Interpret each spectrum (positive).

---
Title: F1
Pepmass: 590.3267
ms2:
  - [590.3198, 100, "C30H50NNaO7P+ precursor"]
  - [531.2520, 35, "C27H41NaO7P+ (loss of C3H9N)"]
  - [313.2747, 15, "C19H37O3+"]
  - [555.2944, 12]
  - [407.2531, 5]
  - [573.3200, 4, "C30H49NNaO6P+•"]
  - [573.2974, 4, "C30H47NaO7P+ (loss of NH3)"]
  - [537.2830, 3]
  - [146.9811, 3, "C2H5NaO4P+"]
  - [385.2751, 3, "C25H37O3+"]
  - [104.1073, 2, "C5H14NO+"]
  - [415.2201, 2]
  - [274.2731, 1]
Annotation: Tentatively the lipid LPC 22:6 (C30H50NO7P, [M+Na]+). Retention time: 1.1 min.

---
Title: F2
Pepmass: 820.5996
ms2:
  - [820.5961, 100, "C40H86NO15+ precursor"]
  - [518.3209, 67, "C22H48NO12+"]
  - [542.3229, 12]
  - [635.3864, 9, "C28H59O15+"]
  - [459.2483, 9]
  - [133.0856, 2]
Annotation: Tentative composition C40H86NO15+. The call may need more than this one scan. Retention time: 1.4 min.

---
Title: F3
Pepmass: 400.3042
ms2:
  - [271.1542, 100, "C14H23O5+"]
  - [383.2817, 90, "C22H39O5+ (loss of NH3)"]
  - [400.3069, 61, "C22H42NO5+ precursor"]
  - [133.0659, 31, "C9H9O+"]
  - [249.1110, 27]
  - [233.1189, 16]
  - [165.0924, 15, "C10H13O2+"]
  - [383.1868, 14]
  - [121.0654, 14, "C8H9O+"]
  - [209.1210, 9]
  - [89.0610, 7]
  - [299.1609, 7]
  - [233.1916, 6]
  - [208.1097, 6]
  - [187.1122, 5, "C13H15O+"]
  - [300.1612, 4]
  - [133.0880, 4]
  - [231.1011, 4]
  - [177.1134, 4]
  - [151.0806, 4]
  - [131.0811, 3]
  - [383.3196, 3]
Annotation: [M+NH4]+ of C22H38O5; best candidate, uncertain: Triton X-45(n=4), CC(C)(C)CC(C)(C)c1ccc(OCCOCCOCCOCCO)cc1. Class: Benzene and substituted derivatives. Retention time: 1.2 min.
Chance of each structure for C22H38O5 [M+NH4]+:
  Triton X-45(n=4), CC(C)(C)CC(C)(C)c1ccc(OCCOCCOCCOCCO)cc1 55%
  CCCCCC(C)(C)c1ccc(OCCOCCOCCOCCO)cc1 3%
  none of these 42%

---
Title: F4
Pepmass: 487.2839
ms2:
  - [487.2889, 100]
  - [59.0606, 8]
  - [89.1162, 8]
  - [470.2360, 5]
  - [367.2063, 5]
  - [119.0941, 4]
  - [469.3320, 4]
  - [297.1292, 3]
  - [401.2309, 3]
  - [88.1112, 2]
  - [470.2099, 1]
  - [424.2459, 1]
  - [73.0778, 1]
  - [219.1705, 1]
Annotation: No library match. Formula: undetermined. By mass alone: 88.1112 C5H14N+, 59.0606 C2H7N2+. Retention time: 0.9 min.

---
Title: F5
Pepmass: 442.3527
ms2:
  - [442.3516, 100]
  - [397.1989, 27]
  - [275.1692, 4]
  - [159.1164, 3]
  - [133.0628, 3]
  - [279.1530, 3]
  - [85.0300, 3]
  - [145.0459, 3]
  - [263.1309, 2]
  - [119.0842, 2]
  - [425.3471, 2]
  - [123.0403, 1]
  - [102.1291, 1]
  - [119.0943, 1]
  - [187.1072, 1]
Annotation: Tentative composition C25H48NO5+. The call may need more than this one scan. Retention time: 1.2 min.

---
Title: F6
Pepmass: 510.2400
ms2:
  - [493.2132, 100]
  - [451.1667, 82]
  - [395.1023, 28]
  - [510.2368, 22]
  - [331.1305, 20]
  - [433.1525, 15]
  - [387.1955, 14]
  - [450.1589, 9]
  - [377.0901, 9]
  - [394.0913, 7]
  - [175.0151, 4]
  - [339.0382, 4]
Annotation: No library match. Formula: undetermined. Losses from the precursor: NH3 to 493.2132, C3H9N to 451.1667. Retention time: 0.9 min.

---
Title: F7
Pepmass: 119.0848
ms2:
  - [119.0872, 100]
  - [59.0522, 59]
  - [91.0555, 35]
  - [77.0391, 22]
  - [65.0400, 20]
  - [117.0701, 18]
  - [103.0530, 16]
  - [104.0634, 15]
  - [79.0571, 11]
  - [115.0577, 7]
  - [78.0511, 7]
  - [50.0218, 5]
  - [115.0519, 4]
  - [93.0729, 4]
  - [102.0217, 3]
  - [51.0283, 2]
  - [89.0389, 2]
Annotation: Tentative composition C9H11+. May be an in-source fragment. Retention time: 0.8 min.

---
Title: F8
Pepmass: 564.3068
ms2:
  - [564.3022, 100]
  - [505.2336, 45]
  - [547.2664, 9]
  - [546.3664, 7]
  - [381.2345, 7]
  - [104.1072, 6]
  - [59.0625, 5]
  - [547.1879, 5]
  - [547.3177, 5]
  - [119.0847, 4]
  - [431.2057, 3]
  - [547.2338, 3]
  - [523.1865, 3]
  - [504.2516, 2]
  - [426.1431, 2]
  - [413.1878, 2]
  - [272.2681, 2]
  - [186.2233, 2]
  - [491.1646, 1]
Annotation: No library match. Formula candidates: C32H42N3O6+ (score 0.16, explains 49%). Losses from the precursor: C3H9N to 505.2336. By mass alone: 104.1072 C5H14NO+. Retention time: 1.1 min.

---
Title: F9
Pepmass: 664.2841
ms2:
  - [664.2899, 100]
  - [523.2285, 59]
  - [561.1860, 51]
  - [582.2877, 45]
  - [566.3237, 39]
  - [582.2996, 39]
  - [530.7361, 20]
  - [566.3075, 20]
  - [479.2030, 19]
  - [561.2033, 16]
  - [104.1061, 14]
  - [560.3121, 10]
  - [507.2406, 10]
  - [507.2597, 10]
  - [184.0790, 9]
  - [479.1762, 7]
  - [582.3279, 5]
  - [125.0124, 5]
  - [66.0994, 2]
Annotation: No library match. Formula: undetermined. Losses from the precursor: H3PO4 to 566.3075. By mass alone: 104.1061 C5H14NO+. Commonly read as 104.1061 (choline), though other structures fit. Retention time: 1.3 min.

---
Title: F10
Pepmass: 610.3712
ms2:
  - [610.3731, 100, "C29H57NO10P+ precursor"]
  - [184.0746, 30, "C5H15NO4P+"]
  - [593.2710, 13]
  - [481.1773, 7]
  - [355.0651, 3]
  - [425.1090, 2]
  - [550.3638, 2]
  - [315.1530, 2]
  - [272.2517, 1]
  - [125.0026, 1]
  - [491.2580, 1]
  - [274.2734, 1]
  - [550.2386, 1]
Annotation: Tentatively the lipid PC 21:1;O2 (C29H56NO10P, [M+H]+). Retention time: 1.1 min.

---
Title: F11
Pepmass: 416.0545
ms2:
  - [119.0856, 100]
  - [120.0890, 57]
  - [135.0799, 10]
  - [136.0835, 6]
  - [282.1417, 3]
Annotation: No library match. Formula candidates: C18H14N3O7S+ (score 0.50, explains 81%). By mass alone: 119.0856 C9H11+. Retention time: 0.7 min.

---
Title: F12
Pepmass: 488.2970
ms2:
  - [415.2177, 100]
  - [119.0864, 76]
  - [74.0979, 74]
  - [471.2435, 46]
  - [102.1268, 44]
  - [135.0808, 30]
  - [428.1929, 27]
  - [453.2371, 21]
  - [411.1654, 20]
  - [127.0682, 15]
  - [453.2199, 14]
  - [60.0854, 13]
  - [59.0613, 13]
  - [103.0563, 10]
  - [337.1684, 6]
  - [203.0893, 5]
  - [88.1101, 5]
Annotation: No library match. Formula: undetermined. By mass alone: 119.0864 C9H11+, 59.0613 C2H7N2+. Retention time: 0.8 min.

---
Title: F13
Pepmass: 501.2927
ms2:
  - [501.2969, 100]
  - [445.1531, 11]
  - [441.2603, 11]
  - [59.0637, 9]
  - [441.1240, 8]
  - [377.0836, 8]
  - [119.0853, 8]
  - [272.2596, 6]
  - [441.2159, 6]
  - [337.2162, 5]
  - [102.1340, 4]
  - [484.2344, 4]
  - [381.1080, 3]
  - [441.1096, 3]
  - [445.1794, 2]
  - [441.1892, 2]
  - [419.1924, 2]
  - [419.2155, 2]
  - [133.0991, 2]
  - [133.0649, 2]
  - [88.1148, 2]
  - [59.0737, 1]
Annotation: Tentative composition C28H41N2O6+. This ion alone may not settle the call. Retention time: 1.0 min.

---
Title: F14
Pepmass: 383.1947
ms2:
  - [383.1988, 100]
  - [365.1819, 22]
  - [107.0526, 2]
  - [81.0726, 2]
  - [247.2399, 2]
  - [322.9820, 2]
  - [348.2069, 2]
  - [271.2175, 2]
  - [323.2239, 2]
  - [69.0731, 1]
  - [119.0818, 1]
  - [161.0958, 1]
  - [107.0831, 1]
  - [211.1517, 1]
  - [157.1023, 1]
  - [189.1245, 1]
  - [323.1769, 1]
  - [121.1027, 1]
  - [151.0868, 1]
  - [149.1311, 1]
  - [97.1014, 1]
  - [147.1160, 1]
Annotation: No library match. Formula candidates: C20H28N2NaO4+ (score 0.09, explains 62%). By mass alone: 157.1023 C12H13+. Retention time: 0.8 min.

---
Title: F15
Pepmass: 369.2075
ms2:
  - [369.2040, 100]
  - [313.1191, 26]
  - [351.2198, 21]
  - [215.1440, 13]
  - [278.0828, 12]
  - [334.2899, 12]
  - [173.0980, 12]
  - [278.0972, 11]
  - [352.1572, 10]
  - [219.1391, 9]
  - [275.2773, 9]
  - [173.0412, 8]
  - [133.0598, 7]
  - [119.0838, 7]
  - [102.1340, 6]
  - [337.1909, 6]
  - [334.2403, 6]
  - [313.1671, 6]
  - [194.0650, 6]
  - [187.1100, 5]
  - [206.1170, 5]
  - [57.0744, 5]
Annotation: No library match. Formula: undetermined. Retention time: 1.1 min.

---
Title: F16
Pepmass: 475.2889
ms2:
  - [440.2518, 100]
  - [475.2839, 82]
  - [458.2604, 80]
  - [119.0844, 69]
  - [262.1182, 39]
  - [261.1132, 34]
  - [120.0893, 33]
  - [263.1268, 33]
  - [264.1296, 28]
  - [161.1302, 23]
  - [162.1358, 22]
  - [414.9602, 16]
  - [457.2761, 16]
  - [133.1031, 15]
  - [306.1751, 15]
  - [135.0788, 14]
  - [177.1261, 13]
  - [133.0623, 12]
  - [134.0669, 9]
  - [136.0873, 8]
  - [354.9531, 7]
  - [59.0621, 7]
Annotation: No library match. Formula: undetermined. Losses from the precursor: H2O + NH3 to 440.2518. Retention time: 1.0 min.

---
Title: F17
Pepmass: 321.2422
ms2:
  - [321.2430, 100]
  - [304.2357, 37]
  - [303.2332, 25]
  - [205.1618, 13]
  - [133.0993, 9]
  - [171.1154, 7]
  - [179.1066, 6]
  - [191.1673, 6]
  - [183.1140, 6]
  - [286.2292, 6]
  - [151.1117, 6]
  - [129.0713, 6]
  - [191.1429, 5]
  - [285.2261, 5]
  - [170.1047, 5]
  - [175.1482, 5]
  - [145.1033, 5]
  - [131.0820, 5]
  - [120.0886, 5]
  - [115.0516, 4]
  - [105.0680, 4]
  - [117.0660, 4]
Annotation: Composition C20H33O3+; not identified further. Retention time: 0.9 min.

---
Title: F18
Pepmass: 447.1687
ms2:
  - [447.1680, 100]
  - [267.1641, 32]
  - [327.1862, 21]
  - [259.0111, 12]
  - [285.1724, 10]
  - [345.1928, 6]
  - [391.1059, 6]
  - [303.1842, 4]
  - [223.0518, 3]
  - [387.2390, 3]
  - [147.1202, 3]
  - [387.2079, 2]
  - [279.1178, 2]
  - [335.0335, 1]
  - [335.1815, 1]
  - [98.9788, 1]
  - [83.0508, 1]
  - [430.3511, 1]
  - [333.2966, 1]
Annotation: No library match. Formula candidates: C21H27N4O5S+ (score 0.18, explains 74%). Losses from the precursor: C4H8 to 391.1059. Retention time: 1.5 min.

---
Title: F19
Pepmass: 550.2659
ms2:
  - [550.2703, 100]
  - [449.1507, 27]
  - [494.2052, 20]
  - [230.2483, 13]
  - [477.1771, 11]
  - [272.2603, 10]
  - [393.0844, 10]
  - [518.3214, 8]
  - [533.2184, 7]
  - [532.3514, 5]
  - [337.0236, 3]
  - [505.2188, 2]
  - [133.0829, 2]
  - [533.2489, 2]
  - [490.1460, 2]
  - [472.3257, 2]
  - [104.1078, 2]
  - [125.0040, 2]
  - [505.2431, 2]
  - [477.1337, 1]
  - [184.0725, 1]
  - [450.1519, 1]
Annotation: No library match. Formula: undetermined. Losses from the precursor: C4H8 to 494.2052. By mass alone: 104.1078 C5H14NO+. Retention time: 1.0 min.

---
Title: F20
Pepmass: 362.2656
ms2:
  - [327.2314, 100, "C22H31O2+ (loss of H2O + NH3)"]
  - [131.0846, 31]
  - [143.0848, 31, "C11H11+"]
  - [129.0693, 28, "C10H9+"]
  - [117.0697, 28, "C9H9+"]
  - [171.1163, 24, "C13H15+"]
  - [157.1005, 24, "C12H13+"]
  - [145.1005, 23, "C11H13+"]
  - [213.1629, 21, "C16H21+"]
  - [119.0851, 21, "C9H11+"]
  - [159.1160, 20]
  - [91.0543, 20, "C7H7+"]
  - [133.1006, 19, "C10H13+"]
  - [185.1311, 19]
  - [169.1006, 18, "C13H13+"]
  - [199.1477, 16, "C15H19+"]
  - [183.1161, 15, "C14H15+"]
  - [267.2102, 15, "C20H27+ (loss of C2H9NO3)"]
  - [309.2209, 14, "C22H29O+ (loss of 2 H2O + NH3)"]
  - [155.0841, 14]
  - [173.1315, 14]
  - [141.0693, 14, "C11H9+"]
Annotation: Tentative composition C22H36NO3+. Retention time: 0.7 min.

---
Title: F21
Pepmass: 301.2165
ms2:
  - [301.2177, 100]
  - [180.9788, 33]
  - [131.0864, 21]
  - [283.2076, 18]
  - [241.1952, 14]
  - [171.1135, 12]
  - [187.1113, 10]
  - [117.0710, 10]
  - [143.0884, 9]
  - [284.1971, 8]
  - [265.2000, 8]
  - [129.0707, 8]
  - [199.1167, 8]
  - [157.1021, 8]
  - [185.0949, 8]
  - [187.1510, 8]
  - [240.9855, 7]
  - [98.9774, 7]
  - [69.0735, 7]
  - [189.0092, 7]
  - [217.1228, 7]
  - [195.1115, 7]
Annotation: Composition C20H29O2+; not identified further. Retention time: 1.0 min.

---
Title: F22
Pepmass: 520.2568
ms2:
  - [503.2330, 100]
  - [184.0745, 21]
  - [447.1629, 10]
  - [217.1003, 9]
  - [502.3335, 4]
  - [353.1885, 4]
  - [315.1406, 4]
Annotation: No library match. Formula candidates: C30H35FN3O4+ (score 0.29, explains 88%); C31H35N3NaO3+ (score 0.15, explains 79%); C27H39ClN3O5+ (score 0.09, explains 79%). Losses from the precursor: NH3 to 503.2330. Retention time: 1.1 min.

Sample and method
Organism: Rattus norvegicus
Method: reversed phase LC-QTOF
Feeding state: Fast
Time: 52 weeks of diet
Treatment: ad libitum feeding
Genotype: high capacity runner
Material: plasma
Project: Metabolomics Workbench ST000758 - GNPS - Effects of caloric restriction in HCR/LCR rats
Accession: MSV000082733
